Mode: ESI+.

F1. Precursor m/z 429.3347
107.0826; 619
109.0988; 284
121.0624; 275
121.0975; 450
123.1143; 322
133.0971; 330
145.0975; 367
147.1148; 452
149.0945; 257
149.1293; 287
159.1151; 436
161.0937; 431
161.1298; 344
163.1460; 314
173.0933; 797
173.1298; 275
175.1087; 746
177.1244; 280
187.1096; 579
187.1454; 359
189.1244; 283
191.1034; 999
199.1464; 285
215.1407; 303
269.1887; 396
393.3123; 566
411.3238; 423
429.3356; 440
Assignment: Ion formula C28H45O3+; adduct and structure open. A better scan would help confirm this. Some main peaks are unassigned, so the spectrum may be mixed. Eluted at 8.1 min.

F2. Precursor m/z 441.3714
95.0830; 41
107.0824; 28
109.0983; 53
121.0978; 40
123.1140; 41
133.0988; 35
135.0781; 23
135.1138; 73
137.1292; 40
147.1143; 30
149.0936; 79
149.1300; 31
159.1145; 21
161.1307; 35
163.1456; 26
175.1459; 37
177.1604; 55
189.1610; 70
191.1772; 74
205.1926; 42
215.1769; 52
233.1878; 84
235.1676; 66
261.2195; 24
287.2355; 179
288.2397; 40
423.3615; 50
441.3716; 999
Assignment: Ion formula C30H49O2+; adduct and structure open. A better scan would help confirm this. Eluted at 8.2 min.

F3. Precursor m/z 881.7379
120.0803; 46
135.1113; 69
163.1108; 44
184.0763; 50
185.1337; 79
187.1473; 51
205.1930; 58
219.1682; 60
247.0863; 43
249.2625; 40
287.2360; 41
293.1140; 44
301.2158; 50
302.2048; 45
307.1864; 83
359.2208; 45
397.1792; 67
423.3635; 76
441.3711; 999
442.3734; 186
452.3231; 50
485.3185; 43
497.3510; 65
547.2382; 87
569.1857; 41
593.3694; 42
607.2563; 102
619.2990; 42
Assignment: Ion formula probably C60H97O4+. A better scan would help confirm this. Estimated probability 0.83. Eluted at 8.2 min.

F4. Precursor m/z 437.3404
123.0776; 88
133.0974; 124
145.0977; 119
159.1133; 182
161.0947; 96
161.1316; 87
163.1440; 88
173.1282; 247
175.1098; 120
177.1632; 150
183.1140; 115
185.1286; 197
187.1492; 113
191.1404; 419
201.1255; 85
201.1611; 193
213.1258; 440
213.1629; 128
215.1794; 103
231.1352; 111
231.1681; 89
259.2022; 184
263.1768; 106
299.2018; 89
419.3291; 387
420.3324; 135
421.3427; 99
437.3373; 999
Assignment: Losses from the precursor: H2O to 419.3291. Low-mass fragments fit 163.1440 C7H19N2O2+, 161.1316 C12H17+. Eluted at 8.3 min.

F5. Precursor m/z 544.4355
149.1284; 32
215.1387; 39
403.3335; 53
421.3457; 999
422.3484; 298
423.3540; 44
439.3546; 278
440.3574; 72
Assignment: Ion C34H58NO4+, likely [M+NH4]+ of C34H54O4; structure open. Some main peaks are unassigned, so the spectrum may be mixed. Eluted at 8.3 min.

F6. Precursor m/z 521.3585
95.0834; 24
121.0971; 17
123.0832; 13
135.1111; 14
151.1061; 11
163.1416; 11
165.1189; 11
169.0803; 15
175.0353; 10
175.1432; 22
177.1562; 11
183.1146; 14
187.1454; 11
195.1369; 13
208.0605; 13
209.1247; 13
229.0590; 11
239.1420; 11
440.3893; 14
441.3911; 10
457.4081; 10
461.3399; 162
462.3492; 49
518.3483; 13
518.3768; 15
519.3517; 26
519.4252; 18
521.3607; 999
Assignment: Ion formula probably C32H50NaO4+. Estimated probability 0.89. Eluted at 8.3 min.
Chance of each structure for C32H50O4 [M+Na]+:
CC(=O)OC1CCC2(C)C(CCC3(C)C2CC=C2C4CC(C)(C)CCC4(C)CCC23C)C1(C)C(=O)O, p=0.10
22O-acetyl-25-hydroxylanosta-8,23(E)-dien-3-one, CC(=O)OC(C=CC(C)(C)O)C(C)C1CCC2(C)C3=C(CCC12C)C1(C)CCC(=O)C(C)(C)C1CC3, p=0.03
none of these, p=0.87

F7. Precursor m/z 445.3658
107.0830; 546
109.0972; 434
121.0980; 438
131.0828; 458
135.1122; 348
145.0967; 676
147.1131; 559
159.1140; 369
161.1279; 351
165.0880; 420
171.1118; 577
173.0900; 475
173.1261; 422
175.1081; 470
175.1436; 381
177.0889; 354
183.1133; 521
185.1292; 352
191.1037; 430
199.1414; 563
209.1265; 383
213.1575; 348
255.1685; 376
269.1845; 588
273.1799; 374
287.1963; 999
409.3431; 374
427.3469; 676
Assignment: Ion formula C29H49O3+; adduct and structure open. A better scan would help confirm this. Some main peaks are unassigned, so the spectrum may be mixed. Eluted at 8.3 min.

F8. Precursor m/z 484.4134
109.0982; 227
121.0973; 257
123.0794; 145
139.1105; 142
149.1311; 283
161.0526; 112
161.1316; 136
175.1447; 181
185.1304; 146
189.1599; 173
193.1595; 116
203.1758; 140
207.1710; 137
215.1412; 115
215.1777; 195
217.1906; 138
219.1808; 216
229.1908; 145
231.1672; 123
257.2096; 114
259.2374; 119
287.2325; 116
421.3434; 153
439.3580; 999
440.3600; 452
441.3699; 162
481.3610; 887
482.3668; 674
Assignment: Ion formula probably C32H54NO2+. Some main peaks are unassigned, so the spectrum may be mixed. Eluted at 8.3 min.

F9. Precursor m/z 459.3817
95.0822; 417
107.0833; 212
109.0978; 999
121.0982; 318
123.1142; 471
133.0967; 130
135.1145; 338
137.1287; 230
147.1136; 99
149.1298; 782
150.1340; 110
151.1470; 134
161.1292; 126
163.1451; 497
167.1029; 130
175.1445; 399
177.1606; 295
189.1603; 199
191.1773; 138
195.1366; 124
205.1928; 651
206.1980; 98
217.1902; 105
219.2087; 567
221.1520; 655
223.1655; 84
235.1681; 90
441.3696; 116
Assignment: Ion formula probably C30H51O3+. Another ion of the same compound would help confirm this. Some main peaks are unassigned, so the spectrum may be mixed. Eluted at 8.4 min.

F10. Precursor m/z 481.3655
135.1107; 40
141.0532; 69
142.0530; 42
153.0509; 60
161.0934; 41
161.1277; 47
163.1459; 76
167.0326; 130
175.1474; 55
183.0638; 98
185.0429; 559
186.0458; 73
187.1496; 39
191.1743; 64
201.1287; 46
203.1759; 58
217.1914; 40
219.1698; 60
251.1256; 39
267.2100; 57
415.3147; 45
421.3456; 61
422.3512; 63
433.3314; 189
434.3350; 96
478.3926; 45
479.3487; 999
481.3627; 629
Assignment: Ion formula C30H50NaO3+; adduct and structure open. Another ion of the same compound would help confirm this. Eluted at 8.4 min.

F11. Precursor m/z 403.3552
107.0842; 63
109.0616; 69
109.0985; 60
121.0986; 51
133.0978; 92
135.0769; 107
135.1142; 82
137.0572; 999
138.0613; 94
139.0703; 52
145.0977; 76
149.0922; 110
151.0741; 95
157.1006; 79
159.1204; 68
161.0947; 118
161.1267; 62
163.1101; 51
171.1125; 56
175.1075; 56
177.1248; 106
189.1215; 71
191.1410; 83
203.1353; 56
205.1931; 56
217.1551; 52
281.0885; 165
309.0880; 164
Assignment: Ion formula probably C27H47O2+. A better scan would help confirm this. Some main peaks are unassigned, so the spectrum may be mixed. Eluted at 8.4 min.

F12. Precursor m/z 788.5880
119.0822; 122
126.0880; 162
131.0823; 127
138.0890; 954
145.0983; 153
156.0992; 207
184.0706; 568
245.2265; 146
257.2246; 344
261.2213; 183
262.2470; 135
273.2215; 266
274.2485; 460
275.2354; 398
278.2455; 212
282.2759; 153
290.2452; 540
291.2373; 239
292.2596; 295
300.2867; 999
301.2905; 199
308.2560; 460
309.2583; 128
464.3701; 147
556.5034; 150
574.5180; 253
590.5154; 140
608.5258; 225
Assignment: Losses from the precursor: C6H12O6 to 608.5258. Eluted at 8.4 min.

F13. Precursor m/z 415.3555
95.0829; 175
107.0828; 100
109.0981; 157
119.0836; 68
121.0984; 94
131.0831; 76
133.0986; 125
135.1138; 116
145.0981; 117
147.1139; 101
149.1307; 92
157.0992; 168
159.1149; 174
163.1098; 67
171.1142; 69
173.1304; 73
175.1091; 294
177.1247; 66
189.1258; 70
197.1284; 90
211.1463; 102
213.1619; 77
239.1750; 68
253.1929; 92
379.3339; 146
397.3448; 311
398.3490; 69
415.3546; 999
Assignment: Ion formula probably C28H47O2+. A better scan would help confirm this. Eluted at 8.4 min.

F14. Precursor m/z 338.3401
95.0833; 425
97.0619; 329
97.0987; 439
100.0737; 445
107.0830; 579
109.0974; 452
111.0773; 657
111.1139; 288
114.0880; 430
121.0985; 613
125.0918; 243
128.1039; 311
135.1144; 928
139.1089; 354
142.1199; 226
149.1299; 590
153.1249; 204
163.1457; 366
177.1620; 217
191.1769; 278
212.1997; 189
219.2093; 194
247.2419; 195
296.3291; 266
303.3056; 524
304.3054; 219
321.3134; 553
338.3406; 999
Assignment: Ion formula C22H44NO+; adduct and structure open. A better scan would help confirm this. Some main peaks are unassigned, so the spectrum may be mixed. Eluted at 8.4 min.

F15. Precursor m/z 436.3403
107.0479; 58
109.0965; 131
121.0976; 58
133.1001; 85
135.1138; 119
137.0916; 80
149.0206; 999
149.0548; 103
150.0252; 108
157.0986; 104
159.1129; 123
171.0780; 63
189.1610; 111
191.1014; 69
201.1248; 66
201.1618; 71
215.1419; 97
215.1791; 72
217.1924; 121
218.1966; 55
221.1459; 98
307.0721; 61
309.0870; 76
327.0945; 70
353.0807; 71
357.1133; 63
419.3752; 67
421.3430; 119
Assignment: Ion formula probably C26H46NO4+. Some main peaks are unassigned, so the spectrum may be mixed. Eluted at 8.4 min.

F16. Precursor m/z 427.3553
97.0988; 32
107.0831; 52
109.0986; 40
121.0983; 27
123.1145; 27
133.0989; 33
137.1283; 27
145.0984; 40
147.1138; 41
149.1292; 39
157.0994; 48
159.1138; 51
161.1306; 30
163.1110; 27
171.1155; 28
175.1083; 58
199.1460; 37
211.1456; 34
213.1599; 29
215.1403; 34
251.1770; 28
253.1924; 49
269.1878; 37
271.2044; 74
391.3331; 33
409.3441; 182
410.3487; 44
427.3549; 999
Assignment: Ion formula C29H47O2+; adduct and structure open. A better scan would help confirm this. Eluted at 8.5 min.

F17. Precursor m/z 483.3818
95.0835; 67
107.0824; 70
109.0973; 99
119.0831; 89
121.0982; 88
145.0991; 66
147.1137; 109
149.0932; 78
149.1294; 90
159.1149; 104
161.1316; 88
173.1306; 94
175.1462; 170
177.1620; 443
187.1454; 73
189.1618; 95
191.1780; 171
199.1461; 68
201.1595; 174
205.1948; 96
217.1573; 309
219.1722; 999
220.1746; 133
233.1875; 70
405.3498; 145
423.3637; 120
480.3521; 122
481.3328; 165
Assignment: Ion formula C32H51O3+; adduct and structure open. A better scan would help confirm this. Eluted at 8.5 min.

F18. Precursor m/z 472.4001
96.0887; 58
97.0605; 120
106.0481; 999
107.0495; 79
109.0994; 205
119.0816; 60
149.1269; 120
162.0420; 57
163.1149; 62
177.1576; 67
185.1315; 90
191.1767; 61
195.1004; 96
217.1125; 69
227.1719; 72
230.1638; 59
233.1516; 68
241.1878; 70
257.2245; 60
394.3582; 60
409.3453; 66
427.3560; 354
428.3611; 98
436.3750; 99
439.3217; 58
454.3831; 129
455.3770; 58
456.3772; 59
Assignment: Ion formula probably C27H54NO5+. Some main peaks are unassigned, so the spectrum may be mixed. Eluted at 8.5 min.

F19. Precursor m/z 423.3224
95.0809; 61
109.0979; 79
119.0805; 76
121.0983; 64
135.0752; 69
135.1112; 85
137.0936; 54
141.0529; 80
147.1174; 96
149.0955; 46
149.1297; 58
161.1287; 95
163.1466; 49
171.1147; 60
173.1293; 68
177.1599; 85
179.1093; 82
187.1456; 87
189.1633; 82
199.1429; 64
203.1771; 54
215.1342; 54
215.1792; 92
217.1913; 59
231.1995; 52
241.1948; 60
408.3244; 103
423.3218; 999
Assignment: Ion formula C27H44NaO2+; adduct and structure open. Another ion of the same compound would help confirm this. Eluted at 8.6 min.

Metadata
Organism: Atta texana
Mass spectrometer: maXis
Material: fungus garden
Setting: fungus garden layer C
Extract: dichloromethane-methanol (2:1)
Method: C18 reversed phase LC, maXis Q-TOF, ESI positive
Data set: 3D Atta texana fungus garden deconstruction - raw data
